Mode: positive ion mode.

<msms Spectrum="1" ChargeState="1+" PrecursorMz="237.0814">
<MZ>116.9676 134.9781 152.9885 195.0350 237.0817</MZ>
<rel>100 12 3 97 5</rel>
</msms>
Probably not a sample metabolite as such: calcium adduct ion, CaC8H21O3S+. Elutes at 45.3 min.

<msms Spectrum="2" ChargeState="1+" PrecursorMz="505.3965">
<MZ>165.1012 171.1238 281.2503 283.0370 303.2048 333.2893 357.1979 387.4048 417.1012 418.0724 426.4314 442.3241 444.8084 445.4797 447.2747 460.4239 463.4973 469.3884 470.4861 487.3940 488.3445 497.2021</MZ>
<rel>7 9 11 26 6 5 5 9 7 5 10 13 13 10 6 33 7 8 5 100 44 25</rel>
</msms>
Best ion formula, uncertain: C30H53N2O4+. Elutes at 45.8 min.

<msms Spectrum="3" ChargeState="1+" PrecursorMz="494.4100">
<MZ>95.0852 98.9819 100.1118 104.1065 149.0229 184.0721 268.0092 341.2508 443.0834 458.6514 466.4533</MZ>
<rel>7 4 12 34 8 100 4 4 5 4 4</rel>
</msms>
Fragments with one fitting formula: 104.1065 C5H14NO+, 100.1118 C6H14N+, 95.0852 C7H11+. Often a marker: 104.1065 (choline); isomers are possible. No formula scored well. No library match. Elutes at 45.9 min.

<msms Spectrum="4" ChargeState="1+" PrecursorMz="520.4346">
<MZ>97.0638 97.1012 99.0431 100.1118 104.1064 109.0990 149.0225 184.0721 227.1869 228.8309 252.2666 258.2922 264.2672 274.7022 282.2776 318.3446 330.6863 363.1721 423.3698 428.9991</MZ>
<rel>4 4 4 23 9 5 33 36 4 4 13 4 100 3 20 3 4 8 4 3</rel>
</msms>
Fragments with one fitting formula: 104.1064 C5H14NO+, 100.1118 C6H14N+. Tentative formulas, best first: C29H62NO4S+, score 0.09. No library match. Elutes at 46.0 min.

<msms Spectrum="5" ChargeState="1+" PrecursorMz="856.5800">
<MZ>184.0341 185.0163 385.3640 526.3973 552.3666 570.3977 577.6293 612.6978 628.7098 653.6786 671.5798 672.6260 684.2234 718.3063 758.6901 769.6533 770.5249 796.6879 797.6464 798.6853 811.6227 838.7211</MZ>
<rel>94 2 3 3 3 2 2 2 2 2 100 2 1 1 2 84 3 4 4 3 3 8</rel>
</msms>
Best ion formula, uncertain: C50H83NO8P+. Elutes at 46.1 min.

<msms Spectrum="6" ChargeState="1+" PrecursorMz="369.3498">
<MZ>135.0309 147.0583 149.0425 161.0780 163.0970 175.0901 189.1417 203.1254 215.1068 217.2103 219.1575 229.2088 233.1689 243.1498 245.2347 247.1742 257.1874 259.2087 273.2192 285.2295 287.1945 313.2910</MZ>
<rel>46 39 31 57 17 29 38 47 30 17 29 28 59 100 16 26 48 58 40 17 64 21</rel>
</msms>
Composition C27H45+; not identified further. A better scan would help confirm this. Some main peaks are unassigned, so the spectrum may be mixed. Elutes at 46.9 min.

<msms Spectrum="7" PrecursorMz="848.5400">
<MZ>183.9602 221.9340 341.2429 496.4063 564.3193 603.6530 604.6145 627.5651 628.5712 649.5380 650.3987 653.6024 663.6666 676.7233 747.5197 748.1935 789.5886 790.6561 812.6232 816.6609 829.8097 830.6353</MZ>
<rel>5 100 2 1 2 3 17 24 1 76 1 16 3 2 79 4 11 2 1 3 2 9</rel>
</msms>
Best ion formula, uncertain: C45H80NNaO10P+. Another ion of the same compound would help confirm this. Elutes at 47.0 min.

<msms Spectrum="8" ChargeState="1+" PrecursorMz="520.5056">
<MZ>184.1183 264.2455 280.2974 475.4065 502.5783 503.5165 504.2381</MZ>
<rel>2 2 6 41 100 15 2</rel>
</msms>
Composition C34H66NO2+; not identified further. A better scan would help confirm this. Some main peaks are unassigned, so the spectrum may be mixed. Elutes at 47.7 min.

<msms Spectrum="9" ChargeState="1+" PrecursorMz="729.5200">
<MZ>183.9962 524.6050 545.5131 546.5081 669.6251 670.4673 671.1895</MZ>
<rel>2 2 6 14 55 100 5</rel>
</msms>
Best ion formula, uncertain: C38H76NNaO8P+. The selected precursor is its M+1 isotope peak. Elutes at 48.2 min.

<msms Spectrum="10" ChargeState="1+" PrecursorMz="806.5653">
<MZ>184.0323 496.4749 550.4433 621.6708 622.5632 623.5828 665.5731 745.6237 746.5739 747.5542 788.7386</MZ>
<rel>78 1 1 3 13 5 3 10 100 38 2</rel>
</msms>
Best ion formula, uncertain: C46H81NO8P+. A better scan would help confirm this. Elutes at 49.7 min.

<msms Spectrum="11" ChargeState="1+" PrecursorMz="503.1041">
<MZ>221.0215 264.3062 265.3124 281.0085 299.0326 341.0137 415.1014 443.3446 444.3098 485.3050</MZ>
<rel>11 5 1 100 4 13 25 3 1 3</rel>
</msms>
Reads as siloxane background ion. A better scan would help confirm this. Elutes at 50.6 min.

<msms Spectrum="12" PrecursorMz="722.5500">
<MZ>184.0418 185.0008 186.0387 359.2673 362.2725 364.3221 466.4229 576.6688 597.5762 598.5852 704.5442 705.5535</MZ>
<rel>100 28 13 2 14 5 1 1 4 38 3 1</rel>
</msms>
Best ion formula, uncertain: C40H77NNaO8+. Another ion of the same compound would help confirm this. Elutes at 50.8 min.

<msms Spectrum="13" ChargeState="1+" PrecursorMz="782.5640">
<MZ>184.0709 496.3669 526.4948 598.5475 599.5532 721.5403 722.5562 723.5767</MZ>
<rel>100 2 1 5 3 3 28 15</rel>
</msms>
Best ion formula, uncertain: C44H81NO8P+. Elutes at 50.9 min.

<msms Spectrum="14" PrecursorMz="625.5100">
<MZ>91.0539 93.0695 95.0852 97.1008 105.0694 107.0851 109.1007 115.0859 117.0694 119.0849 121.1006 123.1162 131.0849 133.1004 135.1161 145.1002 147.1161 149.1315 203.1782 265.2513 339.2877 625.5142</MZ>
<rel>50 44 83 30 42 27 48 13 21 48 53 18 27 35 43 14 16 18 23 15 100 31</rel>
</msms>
Fragments with one fitting formula: 149.1315 C11H17+, 147.1161 C11H15+, 145.1002 C11H13+, 135.1161 C10H15+, 133.1004 C10H13+, 131.0849 C10H11+, 123.1162 C9H15+, 121.1006 C9H13+, 119.0849 C9H11+, 117.0694 C9H9+, 115.0859 C5H11N2O+, 109.1007 C8H13+, 107.0851 C8H11+, 105.0694 C8H9+, 97.1008 C7H13+, 95.0852 C7H11+, 93.0695 C7H9+, 91.0539 C7H7+. Often a marker: 91.0539 (benzyl or tropylium); isomers are possible. Tentative formulas, best first: C36H69N2O6+, score 0.26. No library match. Elutes at 51.1 min.

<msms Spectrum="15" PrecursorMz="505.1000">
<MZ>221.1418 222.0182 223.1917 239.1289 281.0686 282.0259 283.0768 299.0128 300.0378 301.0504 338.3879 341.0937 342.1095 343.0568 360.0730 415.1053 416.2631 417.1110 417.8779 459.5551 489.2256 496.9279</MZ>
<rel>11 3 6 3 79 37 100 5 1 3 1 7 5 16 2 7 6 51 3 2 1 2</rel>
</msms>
Reads as siloxane background ion. A better scan would help confirm this. Elutes at 52.1 min.

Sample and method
Organism: Mus musculus
MS platform: LTQ Orbitrap Velos
Method: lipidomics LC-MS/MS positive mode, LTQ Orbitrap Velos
Time: 4 days
Material: lung
Study: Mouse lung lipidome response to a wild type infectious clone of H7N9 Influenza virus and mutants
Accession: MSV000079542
